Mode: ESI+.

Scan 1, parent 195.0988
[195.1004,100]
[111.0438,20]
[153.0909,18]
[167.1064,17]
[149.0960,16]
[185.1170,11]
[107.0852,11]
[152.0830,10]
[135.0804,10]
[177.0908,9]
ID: Not annotated. Eluted at 7.4 min.

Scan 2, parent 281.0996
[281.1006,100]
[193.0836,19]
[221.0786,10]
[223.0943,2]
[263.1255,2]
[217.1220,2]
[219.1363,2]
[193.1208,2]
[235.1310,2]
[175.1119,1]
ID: C12H18NaO6+; most likely C12H18O6 as [M+Na]+. No structure assigned. Confidence 0.88. Eluted at 7.4 min.
Fragment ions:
193.0836 C9H14NaO3+ (loss of C3H4O3)
221.0786 C10H14NaO4+ (loss of C2H4O2)
223.0943 C10H16NaO4+ (loss of C2H2O2)
281.1006 C12H18NaO6+ (precursor)

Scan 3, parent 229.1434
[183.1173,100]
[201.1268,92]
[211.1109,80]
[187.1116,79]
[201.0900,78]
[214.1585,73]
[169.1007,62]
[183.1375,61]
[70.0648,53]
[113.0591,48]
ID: Neutral losses: CH2O2 to 183.1375. By mass alone: 70.0648 C4H8N+. Eluted at 7.4 min.

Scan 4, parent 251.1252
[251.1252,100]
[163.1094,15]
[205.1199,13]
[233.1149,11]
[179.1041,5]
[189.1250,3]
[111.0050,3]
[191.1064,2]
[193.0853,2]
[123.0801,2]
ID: C12H20NaO4+; most likely C12H20O4 as [M+Na]+. No structure assigned. Confidence 0.79. Eluted at 7.5 min.
Fragment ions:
111.0050 C3H4NaO3+
123.0801 C8H11O+
163.1094 C9H16NaO+ (loss of C3H4O3)
179.1041 C9H16NaO2+ (loss of C3H4O2)
189.1250 C11H18NaO+ (loss of CH2O3)
191.1064 C12H15O2+ (loss of H5NaO2)
205.1199 C11H18NaO2+ (loss of CH2O2)
233.1149 C12H18NaO3+ (loss of H2O)
251.1252 C12H20NaO4+ (precursor)

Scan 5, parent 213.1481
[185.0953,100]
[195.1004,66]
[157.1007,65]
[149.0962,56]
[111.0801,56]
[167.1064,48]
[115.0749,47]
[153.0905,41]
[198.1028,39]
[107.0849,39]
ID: Best ion formula, uncertain: C12H21O3+. Confidence 0.52. Eluted at 7.8 min.
Fragment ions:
107.0849 C8H11+
111.0801 C7H11O+
115.0749 C6H11O2+ (loss of C6H10O)
149.0962 C10H13O+ (loss of C2H8O2)
153.0905 C9H13O2+ (loss of C3H8O)
167.1064 C10H15O2+ (loss of C2H6O)

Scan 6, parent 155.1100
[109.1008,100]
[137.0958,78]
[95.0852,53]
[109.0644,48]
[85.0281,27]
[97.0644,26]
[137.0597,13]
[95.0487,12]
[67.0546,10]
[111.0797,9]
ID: Not annotated. Eluted at 7.8 min.

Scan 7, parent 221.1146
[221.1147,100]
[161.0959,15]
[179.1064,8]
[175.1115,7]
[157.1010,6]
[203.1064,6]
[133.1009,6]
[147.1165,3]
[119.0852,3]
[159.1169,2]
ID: Best ion formula, uncertain: C11H18NaO3+. This spectrum alone may not be enough to confirm it. Confidence 0.69. Eluted at 8.0 min.
Fragment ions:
119.0852 C9H11+
133.1009 C10H13+ (loss of CH5NaO3)
147.1165 C11H15+ (loss of H3NaO3)
161.0959 C11H13O+ (loss of H5NaO2)
179.1064 C11H15O2+ (loss of H3NaO)
221.1147 C11H18NaO3+ (precursor)

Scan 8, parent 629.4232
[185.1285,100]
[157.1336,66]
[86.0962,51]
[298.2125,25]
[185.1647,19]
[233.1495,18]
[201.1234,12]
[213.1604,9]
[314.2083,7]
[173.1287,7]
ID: Best ion formula, uncertain: C30H57N6O8+. Confidence 0.57. Eluted at 8.1 min.
Possible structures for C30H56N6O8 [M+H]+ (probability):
0.10 CCC(C)C(NC(=O)C(NC(=O)C(CC(C)C)NC(=O)C(CO)NC(=O)C(C)NC(=O)C(N)CC(C)C)C(C)CC)C(=O)O (in silico)
0.90 not listed
Fragment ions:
86.0962 C5H12N+
157.1336 C8H17N2O+
173.1287 C8H17N2O2+
185.1285 C9H17N2O2+
185.1647 C10H21N2O+
201.1234 C9H17N2O3+
298.2125 C15H28N3O3+

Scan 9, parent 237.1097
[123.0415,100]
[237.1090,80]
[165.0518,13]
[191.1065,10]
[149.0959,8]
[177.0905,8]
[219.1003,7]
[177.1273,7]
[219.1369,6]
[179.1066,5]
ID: C11H18NaO4+; most likely C11H18O4 as [M+Na]+. No structure assigned. Confidence 0.79. Eluted at 8.2 min.
Fragment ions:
123.0415 C5H8NaO2+
149.0959 C10H13O+ (loss of CH5NaO3)
165.0518 C7H10NaO3+ (loss of C4H8O)
177.0905 C11H13O2+ (loss of H5NaO2)
179.1066 C11H15O2+ (loss of H3NaO2)
237.1090 C11H18NaO4+ (precursor)

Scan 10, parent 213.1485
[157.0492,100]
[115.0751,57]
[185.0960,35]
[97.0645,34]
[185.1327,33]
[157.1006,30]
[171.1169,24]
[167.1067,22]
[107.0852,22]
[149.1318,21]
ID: Ion formula C12H21O3+; adduct and structure open. Confidence 0.97. Eluted at 8.5 min.
Fragment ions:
97.0645 C6H9O+
107.0852 C8H11+
115.0751 C6H11O2+ (loss of C6H10O)
149.1318 C11H17+ (loss of CH2O2 + H2O)
167.1067 C10H15O2+ (loss of C2H6O)

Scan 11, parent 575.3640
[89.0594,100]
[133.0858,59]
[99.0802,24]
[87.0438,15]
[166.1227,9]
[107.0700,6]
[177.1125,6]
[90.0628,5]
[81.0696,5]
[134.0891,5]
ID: [M+H]+ of C26H54O13; a weak lead is OCCOCCOCCOCCOCCOCCCCOCCOCCOCCOCCOCCOCCO or something close to it. Likely class: Organooxygen compounds. Confidence 0.50. Eluted at 8.6 min.
Fragment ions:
81.0696 C6H9+
87.0438 C4H7O2+
89.0594 C4H9O2+
99.0802 C6H11O+
107.0700 C4H11O3+
133.0858 C6H13O3+
177.1125 C8H17O4+

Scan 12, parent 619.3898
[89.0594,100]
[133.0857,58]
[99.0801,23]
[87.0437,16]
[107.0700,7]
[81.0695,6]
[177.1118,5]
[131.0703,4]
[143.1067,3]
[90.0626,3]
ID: Best ion formula, uncertain: C28H59O14+. Confidence 0.65. Eluted at 8.9 min.
Fragment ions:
81.0695 C6H9+
87.0437 C4H7O2+
89.0594 C4H9O2+
99.0801 C6H11O+
107.0700 C4H11O3+
131.0703 C6H11O3+
133.0857 C6H13O3+
177.1118 C8H17O4+

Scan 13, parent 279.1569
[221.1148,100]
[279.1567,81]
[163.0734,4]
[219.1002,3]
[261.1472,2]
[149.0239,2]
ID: C14H24NaO4+; most likely C14H24O4 as [M+Na]+. No structure assigned. Confidence 0.80. Eluted at 9.0 min.
Fragment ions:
221.1148 C11H18NaO3+ (loss of C3H6O)
279.1567 C14H24NaO4+ (precursor)

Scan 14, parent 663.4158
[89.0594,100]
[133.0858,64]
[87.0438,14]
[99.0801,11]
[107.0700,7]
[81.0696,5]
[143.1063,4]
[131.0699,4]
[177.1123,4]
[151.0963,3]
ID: Best ion formula, uncertain: C30H63O15+. Likely class: Organooxygen compounds. Confidence 0.85. Eluted at 9.3 min.
Fragment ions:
81.0696 C6H9+
87.0438 C4H7O2+
89.0594 C4H9O2+
99.0801 C6H11O+
107.0700 C4H11O3+
131.0699 C6H11O3+
133.0858 C6H13O3+
143.1063 C8H15O2+
177.1123 C8H17O4+

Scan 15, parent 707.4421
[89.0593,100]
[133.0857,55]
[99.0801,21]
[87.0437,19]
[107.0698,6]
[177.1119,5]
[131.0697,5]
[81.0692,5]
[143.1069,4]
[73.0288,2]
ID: Best ion formula, uncertain: C32H67O16+. Confidence 0.57. Eluted at 9.4 min.
Possible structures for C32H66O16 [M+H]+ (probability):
0.15 CCC(CO)(COCCOCCOCCOCCOCCOCCO)COCCOCCOCCOCCOCCOCCOCCO (in silico)
0.85 not listed
Fragment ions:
81.0692 C6H9+
87.0437 C4H7O2+
89.0593 C4H9O2+
99.0801 C6H11O+
107.0698 C4H11O3+
131.0697 C6H11O3+
133.0857 C6H13O3+
177.1119 C8H17O4+

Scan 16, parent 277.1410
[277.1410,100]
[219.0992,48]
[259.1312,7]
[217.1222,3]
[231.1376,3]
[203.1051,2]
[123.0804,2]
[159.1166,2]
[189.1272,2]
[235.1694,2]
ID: Best ion formula, uncertain: C14H22NaO4+. Another ion of the same compound would help confirm this. Confidence 0.85. Eluted at 9.5 min.
Fragment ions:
123.0804 C8H11O+
217.1222 C14H17O2+ (loss of H5NaO2)
219.0992 C11H16NaO3+ (loss of C3H6O)
277.1410 C14H22NaO4+ (precursor)

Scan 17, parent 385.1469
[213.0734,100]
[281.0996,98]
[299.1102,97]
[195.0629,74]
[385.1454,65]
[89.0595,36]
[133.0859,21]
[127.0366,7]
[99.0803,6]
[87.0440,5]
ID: [M+Na]+ of C16H26O9, probably CC(O)CC(=O)OC(C)CC(=O)OC(C)CC(=O)OC(C)CC(=O)O. Likely class: Carboxylic acids and derivatives. Confidence 0.77. Eluted at 9.6 min.
Possible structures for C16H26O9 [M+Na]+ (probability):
0.77 CC(O)CC(=O)OC(C)CC(=O)OC(C)CC(=O)OC(C)CC(=O)O
0.23 not listed
Fragment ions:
87.0440 C4H7O2+
89.0595 C4H9O2+
99.0803 C6H11O+
127.0366 C4H8NaO3+
133.0859 C6H13O3+
195.0629 C8H12NaO4+
213.0734 C8H14NaO5+
281.0996 C12H18NaO6+
299.1102 C12H20NaO7+ (loss of C4H6O2)
385.1454 C16H26NaO9+ (precursor)

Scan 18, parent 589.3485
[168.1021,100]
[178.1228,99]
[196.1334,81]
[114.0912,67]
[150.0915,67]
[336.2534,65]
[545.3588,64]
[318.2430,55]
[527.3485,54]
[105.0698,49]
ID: Best ion formula, uncertain: C32H49N2O8+. Confidence 0.79. Eluted at 9.9 min.
Fragment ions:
105.0698 C8H9+
114.0912 C6H12NO+
150.0915 C9H12NO+
168.1021 C9H14NO2+
178.1228 C11H16NO+
196.1334 C11H18NO2+
318.2430 C20H32NO2+
336.2534 C20H34NO3+
527.3485 C31H47N2O5+ (loss of CH2O3)
545.3588 C31H49N2O6+ (loss of CO2)

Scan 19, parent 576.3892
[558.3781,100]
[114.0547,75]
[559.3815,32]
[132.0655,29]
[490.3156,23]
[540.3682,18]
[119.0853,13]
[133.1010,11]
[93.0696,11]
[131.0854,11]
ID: C33H54NO7+; most likely C33H53NO7 as [M+H]+. No structure assigned. Confidence 0.72. Eluted at 10.0 min.
Fragment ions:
93.0696 C7H9+
114.0547 C5H8NO2+
119.0853 C9H11+
131.0854 C10H11+
132.0655 C5H10NO3+
133.1010 C10H13+
490.3156 C28H44NO6+ (loss of C5H10O)
540.3682 C33H50NO5+ (loss of 2 H2O)
558.3781 C33H52NO6+ (loss of H2O)

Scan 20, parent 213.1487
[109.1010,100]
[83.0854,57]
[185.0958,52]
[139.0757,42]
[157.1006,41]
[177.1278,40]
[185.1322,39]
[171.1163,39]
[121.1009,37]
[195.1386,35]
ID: Ion formula C12H21O3+; adduct and structure open. This scan alone may not settle the call. Eluted at 10.1 min.

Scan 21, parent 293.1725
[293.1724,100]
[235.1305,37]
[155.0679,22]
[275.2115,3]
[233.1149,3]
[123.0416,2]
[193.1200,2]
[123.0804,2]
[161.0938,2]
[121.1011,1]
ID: Best ion formula, uncertain: C15H26NaO4+. Confidence 0.65. Eluted at 10.2 min.
Fragment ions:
123.0416 C5H8NaO2+
123.0804 C8H11O+
155.0679 C6H12NaO3+
161.0938 C9H14NaO+
193.1200 C10H18NaO2+
233.1149 C12H18NaO3+ (loss of C3H8O)
235.1305 C12H20NaO3+ (loss of C3H6O)
293.1724 C15H26NaO4+ (precursor)

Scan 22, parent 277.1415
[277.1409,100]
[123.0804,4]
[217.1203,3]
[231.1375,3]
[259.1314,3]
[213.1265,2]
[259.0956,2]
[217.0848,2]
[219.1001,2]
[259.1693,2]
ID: Neutral losses: H2O to 259.1314, C2H4O2 to 217.1203. By mass alone: 123.0804 C8H11O+. Eluted at 10.4 min.

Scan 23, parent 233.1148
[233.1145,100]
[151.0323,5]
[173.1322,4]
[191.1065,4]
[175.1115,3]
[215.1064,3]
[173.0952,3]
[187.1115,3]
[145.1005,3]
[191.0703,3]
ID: Ion formula C12H18NaO3+; adduct and structure open. Another ion of the same compound would help confirm this. Eluted at 10.5 min.

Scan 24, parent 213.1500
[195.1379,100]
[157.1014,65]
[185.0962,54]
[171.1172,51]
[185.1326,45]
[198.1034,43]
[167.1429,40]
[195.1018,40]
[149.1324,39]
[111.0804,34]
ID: Neutral losses: H2O to 195.1379, CH2O2 to 167.1429, CH2O2 + H2O to 149.1324. By mass alone: 167.1429 C11H19O+, 157.1014 C12H13+, 149.1324 C11H17+, 111.0804 C7H11O+. Eluted at 10.5 min.

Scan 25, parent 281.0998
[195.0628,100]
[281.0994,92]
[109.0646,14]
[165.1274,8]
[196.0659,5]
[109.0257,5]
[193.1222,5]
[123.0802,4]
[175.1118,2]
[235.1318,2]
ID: C12H18NaO6+; most likely C12H18O6 as [M+Na]+. No structure assigned. Confidence 0.79. Eluted at 10.6 min.
Possible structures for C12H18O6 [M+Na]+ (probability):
0.34 CC(=O)C1(C)CC2(O)OC(C)(C(C)=O)OC2(C)O1
0.66 not listed
Fragment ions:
109.0257 C4H6NaO2+
109.0646 C7H9O+
123.0802 C8H11O+
195.0628 C8H12NaO4+ (loss of C4H6O2)
281.0994 C12H18NaO6+ (precursor)

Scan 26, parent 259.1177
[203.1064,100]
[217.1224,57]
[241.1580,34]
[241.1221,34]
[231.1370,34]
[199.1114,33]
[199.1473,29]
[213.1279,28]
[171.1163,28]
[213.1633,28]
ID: Best ion formula, uncertain: C12H19O6+. Another ion of the same compound would help confirm this. Eluted at 10.6 min.

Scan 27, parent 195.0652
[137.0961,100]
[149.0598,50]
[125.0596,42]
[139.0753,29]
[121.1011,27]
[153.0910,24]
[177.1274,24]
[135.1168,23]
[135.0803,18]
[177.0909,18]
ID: Ion formula C10H11O4+; adduct and structure open. Eluted at 10.7 min.

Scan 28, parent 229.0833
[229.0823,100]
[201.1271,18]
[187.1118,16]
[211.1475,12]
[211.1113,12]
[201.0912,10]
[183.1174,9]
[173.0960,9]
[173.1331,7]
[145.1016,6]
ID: Ion formula C12H14NaO3+; adduct and structure open. Another ion of the same compound would help confirm this. Eluted at 10.9 min.

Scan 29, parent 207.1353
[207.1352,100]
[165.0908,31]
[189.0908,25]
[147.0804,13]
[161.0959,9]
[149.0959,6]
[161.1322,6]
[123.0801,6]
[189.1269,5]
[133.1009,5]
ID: By mass alone: 149.0959 C10H13O+, 133.1009 C10H13+. Eluted at 11.0 min.

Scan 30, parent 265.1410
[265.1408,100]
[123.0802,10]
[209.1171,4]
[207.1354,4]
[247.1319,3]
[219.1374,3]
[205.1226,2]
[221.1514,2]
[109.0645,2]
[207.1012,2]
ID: C13H22NaO4+; most likely C13H22O4 as [M+Na]+. No structure assigned. Confidence 0.73. Eluted at 11.1 min.
Fragment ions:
109.0645 C7H9O+
123.0802 C8H11O+
205.1226 C13H17O2+ (loss of H5NaO2)
207.1354 C11H20NaO2+ (loss of C2H2O2)
209.1171 C12H17O3+ (loss of CH5NaO)
221.1514 C12H22NaO2+ (loss of CO2)
265.1408 C13H22NaO4+ (precursor)

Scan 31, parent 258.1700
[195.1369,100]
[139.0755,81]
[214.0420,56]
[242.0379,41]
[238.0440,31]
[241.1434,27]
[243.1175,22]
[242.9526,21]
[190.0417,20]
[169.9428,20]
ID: Best ion formula, uncertain: C13H24NO4+. Eluted at 11.4 min.

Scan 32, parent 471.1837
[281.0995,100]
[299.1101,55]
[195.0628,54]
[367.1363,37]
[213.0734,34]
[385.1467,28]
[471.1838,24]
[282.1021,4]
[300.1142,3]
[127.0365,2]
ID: [M+Na]+ of C20H32O11, probably CC(O)CC(=O)OC(C)CC(=O)OC(C)CC(=O)OC(C)CC(=O)OC(C)CC(=O)O. Likely class: Carboxylic acids and derivatives. Confidence 0.78. Eluted at 11.6 min.
Possible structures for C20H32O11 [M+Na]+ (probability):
0.78 CC(O)CC(=O)OC(C)CC(=O)OC(C)CC(=O)OC(C)CC(=O)OC(C)CC(=O)O
0.22 not listed
Fragment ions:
195.0628 C8H12NaO4+
213.0734 C8H14NaO5+
281.0995 C12H18NaO6+
299.1101 C12H20NaO7+
367.1363 C16H24NaO8+
385.1467 C16H26NaO9+ (loss of C4H6O2)
471.1838 C20H32NaO11+ (precursor)

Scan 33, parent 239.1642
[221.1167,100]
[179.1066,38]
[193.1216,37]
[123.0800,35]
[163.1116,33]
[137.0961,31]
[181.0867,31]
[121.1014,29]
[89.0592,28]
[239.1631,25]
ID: Ion formula C14H23O3+; adduct and structure open. Confidence 1.00. Eluted at 11.6 min.
Fragment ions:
121.1014 C9H13+
123.0800 C8H11O+
137.0961 C9H13O+
163.1116 C11H15O+ (loss of C3H8O2)
179.1066 C11H15O2+ (loss of C3H8O)
193.1216 C12H17O2+ (loss of C2H6O)
239.1631 C14H23O3+ (precursor)

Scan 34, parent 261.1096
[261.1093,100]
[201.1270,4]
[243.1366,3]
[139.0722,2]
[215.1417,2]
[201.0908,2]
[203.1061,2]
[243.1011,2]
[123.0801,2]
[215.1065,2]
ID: Ion formula C13H18NaO4+; adduct and structure open. Another ion of the same compound would help confirm this. Confidence 0.97. Eluted at 11.7 min.
Fragment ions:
123.0801 C8H11O+
139.0722 C6H12NaO2+
201.0908 C13H13O2+ (loss of H5NaO2)
203.1061 C13H15O2+ (loss of H3NaO2)
261.1093 C13H18NaO4+ (precursor)

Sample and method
Instrument: LTQ Orbitrap Elite
Study design: Non-targeted LC-MS/MS of the exometabolome of an Ostreopsis dinoflagellate culture. Supernatant was extracted on PPL cartridges at pH 2 and pH 8 and compared with blanks and a palytoxin standard.
Run type: blank
Data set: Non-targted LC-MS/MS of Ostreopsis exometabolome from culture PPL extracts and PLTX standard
Keywords: Ostreopsis, DOM, exometabolome
Accession: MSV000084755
